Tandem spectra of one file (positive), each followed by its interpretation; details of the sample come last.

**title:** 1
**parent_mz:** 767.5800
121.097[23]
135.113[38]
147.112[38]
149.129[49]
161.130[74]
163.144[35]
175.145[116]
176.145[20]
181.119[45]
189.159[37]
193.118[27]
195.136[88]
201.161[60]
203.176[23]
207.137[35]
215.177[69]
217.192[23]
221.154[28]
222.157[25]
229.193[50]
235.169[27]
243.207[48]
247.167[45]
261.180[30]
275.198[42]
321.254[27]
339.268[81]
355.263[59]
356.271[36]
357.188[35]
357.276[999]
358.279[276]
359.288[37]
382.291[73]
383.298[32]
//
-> Fragment formulas: 357.276 C24H37O2+, 175.145 C13H19+. Tentatively CC(CCC(=O)OC1CCC2(C)C(CCC3C2CC(O)C2(C)C(C(C)CCC(=O)O)CCC32)C1)C1CCC2C3CCC4CC(O)CCC4(C)C3CC(O)C12C or a related isomer (C48H78O7, [M+H]+). Elutes at 305 s.
Structure candidates for C48H78O7 [M+H]+, most likely first: CC(CCC(=O)OC1CCC2(C)C(C1)CC(O)C1C2CCC2(C)C(C(C)CCC(=O)O)CCC12)C1CCC2C3C(O)CC4CC(O)CCC4(C)C3CCC12C (0.12) | CC(CCC(=O)OC1CCC2(C)C(CCC3C2CC(O)C2(C)C(C(C)CCC(=O)O)CCC32)C1)C1CCC2C3CCC4CC(O)CCC4(C)C3CC(O)C12C (0.08) | CC(CCC(=O)O)C1CCC2C3C(O)CC4CC(OC(=O)CCC(C)C5CCC6C7CCC8CC(O)CCC8(C)C7CC(O)C56C)CCC4(C)C3CCC12C (0.03) | CC(CCC(=O)OC1CCC2(C)C(C1)CC(O)C1C2CCC2(C)C(C(C)CCC(=O)O)CCC12)C1CCC2C3CC(O)C4CC(O)CCC4(C)C3CCC12C (0.03) | CC(CCC(=O)OC1CC2CC(O)CCC2(C)C2CCC3(C)C(C(C)CCC(=O)O)CCC3C12)C1CCC2C3C(O)CC4CC(O)CCC4(C)C3CCC12C (0.03) | none of these (0.71)

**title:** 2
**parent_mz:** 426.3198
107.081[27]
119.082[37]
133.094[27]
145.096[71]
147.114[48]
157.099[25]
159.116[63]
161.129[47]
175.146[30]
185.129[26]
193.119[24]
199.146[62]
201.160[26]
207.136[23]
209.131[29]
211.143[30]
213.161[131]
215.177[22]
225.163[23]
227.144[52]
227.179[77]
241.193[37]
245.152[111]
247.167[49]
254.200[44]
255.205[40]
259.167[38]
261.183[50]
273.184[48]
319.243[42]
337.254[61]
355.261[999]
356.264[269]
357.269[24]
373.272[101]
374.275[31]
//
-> [M+NH4]+ of C24H40O5; probably cholic acid, CC(CCC(=O)O)C1CCC2C3C(O)CC4CC(O)CCC4(C)C3CC(O)C12C or a near isomer. A better scan would help confirm this. Elutes at 301 s.
Structure candidates for C24H40O5 [M+NH4]+, most likely first: cholic acid, CC(CCC(=O)O)C1CCC2C3C(O)CC4CC(O)CCC4(C)C3CC(O)C12C (0.35) | Muricholic acid, CC(CCC(=O)O)C1CCC2C3C(O)C(O)C4CC(O)CCC4(C)C3CCC12C (0.18) | CC(CCC(=O)O)C1CC(O)C2C3CCC4CC(O)CCC4(C)C3C(O)CC12C (0.04) | none of these (0.43)

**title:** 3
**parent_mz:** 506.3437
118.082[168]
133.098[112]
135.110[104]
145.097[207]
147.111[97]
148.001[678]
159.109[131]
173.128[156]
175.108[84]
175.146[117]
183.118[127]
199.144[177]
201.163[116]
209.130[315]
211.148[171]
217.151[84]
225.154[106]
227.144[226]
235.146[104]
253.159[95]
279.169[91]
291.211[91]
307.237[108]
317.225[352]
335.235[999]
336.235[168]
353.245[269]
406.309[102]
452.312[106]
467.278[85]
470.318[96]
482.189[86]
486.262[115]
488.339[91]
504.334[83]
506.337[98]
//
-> Best ion formula, uncertain: C29H48NO6+. A better scan would help confirm this. Much of the strong signal is not assigned to this ion. Elutes at 285 s.

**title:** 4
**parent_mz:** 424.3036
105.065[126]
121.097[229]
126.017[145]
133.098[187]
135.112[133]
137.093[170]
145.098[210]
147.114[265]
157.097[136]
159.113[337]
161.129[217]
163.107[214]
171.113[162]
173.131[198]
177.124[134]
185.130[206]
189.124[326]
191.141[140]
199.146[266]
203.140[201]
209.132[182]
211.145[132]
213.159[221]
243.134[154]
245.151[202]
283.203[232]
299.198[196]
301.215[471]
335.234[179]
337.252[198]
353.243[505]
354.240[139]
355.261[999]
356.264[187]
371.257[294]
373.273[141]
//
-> The ion is C24H42NO5+. A better scan would help confirm this. Much of the strong signal is not assigned to this ion. Elutes at 283 s.

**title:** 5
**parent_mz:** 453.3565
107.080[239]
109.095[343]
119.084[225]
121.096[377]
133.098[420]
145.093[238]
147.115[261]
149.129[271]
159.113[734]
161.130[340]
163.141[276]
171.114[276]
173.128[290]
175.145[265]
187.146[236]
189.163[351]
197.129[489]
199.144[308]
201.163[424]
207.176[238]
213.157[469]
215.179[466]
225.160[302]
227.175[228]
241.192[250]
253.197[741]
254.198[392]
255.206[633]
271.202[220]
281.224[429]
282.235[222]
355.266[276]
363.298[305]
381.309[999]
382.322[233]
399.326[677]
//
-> The ion is C27H49O5+. This ion alone may not settle the call. Much of the strong signal is not assigned to this ion. Elutes at 307 s.

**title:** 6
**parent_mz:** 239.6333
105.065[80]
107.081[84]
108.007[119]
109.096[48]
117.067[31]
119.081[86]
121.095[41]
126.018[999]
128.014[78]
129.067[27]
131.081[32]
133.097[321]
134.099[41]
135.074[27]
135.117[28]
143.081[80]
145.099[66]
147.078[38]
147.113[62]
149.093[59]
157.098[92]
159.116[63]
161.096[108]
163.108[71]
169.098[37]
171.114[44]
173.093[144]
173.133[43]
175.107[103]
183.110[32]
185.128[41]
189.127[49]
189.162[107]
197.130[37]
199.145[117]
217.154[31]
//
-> No annotation. Elutes at 288 s.

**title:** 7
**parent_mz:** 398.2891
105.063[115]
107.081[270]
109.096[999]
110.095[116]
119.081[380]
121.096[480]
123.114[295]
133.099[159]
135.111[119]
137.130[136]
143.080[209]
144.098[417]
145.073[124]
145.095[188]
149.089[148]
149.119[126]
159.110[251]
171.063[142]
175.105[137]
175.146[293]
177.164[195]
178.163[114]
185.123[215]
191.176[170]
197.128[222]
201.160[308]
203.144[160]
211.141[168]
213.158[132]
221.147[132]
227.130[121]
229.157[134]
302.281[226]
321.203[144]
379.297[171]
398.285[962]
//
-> Peaks explained: 201.160 C15H21+, 175.146 C13H19+. Best ion formula, uncertain: C22H40NO5+. Much of the strong signal is not assigned to this ion. Elutes at 255 s.

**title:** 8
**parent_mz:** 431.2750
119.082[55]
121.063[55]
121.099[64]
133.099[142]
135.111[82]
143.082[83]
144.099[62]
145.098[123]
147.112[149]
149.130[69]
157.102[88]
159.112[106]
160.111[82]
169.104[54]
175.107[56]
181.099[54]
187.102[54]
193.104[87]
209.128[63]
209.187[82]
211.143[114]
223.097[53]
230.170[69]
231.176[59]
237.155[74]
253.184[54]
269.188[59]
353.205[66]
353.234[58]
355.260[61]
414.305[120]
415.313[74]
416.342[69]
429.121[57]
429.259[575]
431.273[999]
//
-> Best ion formula, uncertain: C24H40NaO5+. A better scan would help confirm this. Elutes at 284 s.

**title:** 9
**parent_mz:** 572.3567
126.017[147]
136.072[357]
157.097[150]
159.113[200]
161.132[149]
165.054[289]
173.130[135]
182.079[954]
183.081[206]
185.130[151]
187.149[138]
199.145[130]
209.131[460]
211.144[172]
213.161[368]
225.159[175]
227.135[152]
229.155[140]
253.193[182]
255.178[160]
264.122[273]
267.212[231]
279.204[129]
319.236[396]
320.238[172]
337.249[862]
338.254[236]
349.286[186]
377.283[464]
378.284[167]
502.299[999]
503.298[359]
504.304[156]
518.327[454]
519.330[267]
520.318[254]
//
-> Assigned ions: 337.249 C24H33O+, 213.161 C16H21+, 209.131 C16H17+, 182.079 C9H12NO3+. The ion is C33H50NO7+. Elutes at 287 s.

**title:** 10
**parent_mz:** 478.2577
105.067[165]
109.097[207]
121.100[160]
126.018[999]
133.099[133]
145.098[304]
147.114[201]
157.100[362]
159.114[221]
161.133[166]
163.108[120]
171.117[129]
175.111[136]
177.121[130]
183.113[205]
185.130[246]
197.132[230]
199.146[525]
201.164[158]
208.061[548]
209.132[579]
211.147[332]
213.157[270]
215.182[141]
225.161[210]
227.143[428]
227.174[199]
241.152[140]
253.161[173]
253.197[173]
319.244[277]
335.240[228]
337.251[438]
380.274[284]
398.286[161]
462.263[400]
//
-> Fragment formulas: 227.143 C13H23OS+, 209.132 C16H17+, 208.061 C7H14NO4S+, 199.146 C15H19+, 157.100 C12H13+, 126.018 C5H4NO3+. Tentatively CC(CCC(=O)NCCS(=O)(=O)O)C1CCC2C3C(O)CC4CC(=O)CCC4(C)C3CC(O)C12C or a related isomer (C26H43NO7S, [M+H-2H2O]+). Elutes at 250 s.

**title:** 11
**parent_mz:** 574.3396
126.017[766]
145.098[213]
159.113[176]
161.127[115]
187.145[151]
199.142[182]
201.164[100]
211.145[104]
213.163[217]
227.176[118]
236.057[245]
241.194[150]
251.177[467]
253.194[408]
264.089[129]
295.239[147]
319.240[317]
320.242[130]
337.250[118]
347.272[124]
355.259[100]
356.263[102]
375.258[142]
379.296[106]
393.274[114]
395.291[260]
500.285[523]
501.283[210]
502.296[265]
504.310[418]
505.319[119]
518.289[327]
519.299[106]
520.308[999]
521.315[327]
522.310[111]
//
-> [M+H]+ of C29H51NO8S; probably CC(CCC(O)C(C)C(=O)NCCS(=O)(=O)O)C1CCC2C3C(O)CC4CC(O)CCC4(C)C3CC(O)C12C or a near isomer. Elutes at 269 s.
Structure candidates for C29H51NO8S [M+H]+, most likely first: CC(CCC(O)C(C)C(=O)NCCS(=O)(=O)O)C1CCC2C3C(O)CC4CC(O)CCC4(C)C3CC(O)C12C (0.15) | none of these (0.85)

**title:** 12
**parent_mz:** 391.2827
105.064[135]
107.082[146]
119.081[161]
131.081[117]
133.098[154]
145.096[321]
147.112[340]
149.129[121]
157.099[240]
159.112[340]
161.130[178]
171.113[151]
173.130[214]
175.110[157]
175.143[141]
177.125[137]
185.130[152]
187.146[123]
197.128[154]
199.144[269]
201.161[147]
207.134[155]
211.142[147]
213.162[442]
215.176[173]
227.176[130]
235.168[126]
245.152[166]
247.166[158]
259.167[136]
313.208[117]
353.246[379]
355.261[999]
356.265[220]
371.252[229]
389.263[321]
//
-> Losses from the precursor: 2 H2O to 355.261. Main product ions: 355.261 C24H35O2+, 213.162 C16H21+, 157.099 C12H13+. The ion is C24H39O4+. Possibly formed in the source. Elutes at 306 s.

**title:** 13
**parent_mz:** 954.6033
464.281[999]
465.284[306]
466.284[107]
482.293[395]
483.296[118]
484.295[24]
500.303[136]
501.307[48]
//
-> Best ion formula, uncertain: C52H86N2NaO12+. The selected precursor is its M+1 isotope peak. Elutes at 277 s.

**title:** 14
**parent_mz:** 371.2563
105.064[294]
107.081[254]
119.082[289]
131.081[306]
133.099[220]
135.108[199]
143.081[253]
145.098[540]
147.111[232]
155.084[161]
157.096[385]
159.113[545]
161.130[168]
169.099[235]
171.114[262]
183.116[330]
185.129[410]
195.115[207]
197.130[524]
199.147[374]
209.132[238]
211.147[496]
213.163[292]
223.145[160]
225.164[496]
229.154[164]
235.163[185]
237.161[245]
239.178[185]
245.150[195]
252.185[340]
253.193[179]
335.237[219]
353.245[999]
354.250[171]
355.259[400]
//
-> Losses from the precursor: H2O to 353.245. The ion is C24H35O3+. A better scan would help confirm this. Elutes at 266 s.

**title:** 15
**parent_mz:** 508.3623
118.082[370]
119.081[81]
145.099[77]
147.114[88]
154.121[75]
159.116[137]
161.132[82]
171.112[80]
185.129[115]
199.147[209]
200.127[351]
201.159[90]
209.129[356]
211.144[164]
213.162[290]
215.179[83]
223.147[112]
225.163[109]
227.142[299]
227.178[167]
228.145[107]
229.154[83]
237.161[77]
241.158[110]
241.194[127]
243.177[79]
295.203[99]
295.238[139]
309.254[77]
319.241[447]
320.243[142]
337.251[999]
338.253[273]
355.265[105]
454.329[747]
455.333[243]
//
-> Losses from the precursor: 3 H2O to 454.329. Main product ions: 454.329 C29H44NO3+, 227.142 C16H19O+, 200.127 C10H18NO3+. The ion is C29H50NO6+. Elutes at 301 s.

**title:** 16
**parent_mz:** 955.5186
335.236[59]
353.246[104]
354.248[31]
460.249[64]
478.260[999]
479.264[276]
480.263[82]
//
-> Ion C52H79N2O10S2+, likely [2M+H]+ of C26H39NO5S; structure open. This ion alone may not settle the call. Elutes at 289 s.

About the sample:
Source given for the study: animalia
MS platform: maXis
Preparation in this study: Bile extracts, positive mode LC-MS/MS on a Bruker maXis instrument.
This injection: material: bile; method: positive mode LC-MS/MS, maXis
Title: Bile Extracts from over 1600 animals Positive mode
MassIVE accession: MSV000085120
